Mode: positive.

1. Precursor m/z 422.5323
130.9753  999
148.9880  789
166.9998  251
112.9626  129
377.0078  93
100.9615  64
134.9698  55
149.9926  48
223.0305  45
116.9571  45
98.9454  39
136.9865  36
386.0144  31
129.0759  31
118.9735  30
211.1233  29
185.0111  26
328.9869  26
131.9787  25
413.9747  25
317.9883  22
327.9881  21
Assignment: Reads as inorganic or metal-containing ion. Estimated probability 0.80. It comes off at 584 s.

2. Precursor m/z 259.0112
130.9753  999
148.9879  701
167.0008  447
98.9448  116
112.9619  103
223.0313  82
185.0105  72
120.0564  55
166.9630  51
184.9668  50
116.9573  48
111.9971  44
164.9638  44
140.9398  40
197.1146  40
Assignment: Reads as inorganic or metal-containing ion. This scan alone may not settle the call. Estimated probability 0.77. It comes off at 587 s.

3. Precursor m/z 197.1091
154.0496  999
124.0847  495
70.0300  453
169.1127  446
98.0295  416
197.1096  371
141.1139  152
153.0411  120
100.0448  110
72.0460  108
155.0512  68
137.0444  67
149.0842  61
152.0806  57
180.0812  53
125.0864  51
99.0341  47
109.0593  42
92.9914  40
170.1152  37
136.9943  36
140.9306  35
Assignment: Reads as inorganic or metal-containing ion. This scan alone may not settle the call. Estimated probability 0.73. It comes off at 592 s.

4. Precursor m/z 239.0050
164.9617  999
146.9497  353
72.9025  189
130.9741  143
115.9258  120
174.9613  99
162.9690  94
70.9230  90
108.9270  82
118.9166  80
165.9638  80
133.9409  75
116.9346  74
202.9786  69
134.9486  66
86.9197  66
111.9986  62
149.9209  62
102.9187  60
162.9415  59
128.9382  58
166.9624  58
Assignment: Reads as inorganic or metal-containing ion. Estimated probability 0.80. It comes off at 597 s.

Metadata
Source: Staphylococcus sp.
Instrument: impact HD
Extract: SPE HLB, 100% MeOH elution
Medium: TSB
Setting: human skin isolate
Material: culture extract of skin isolate
Data set: Human Skin Microbiome Isolates
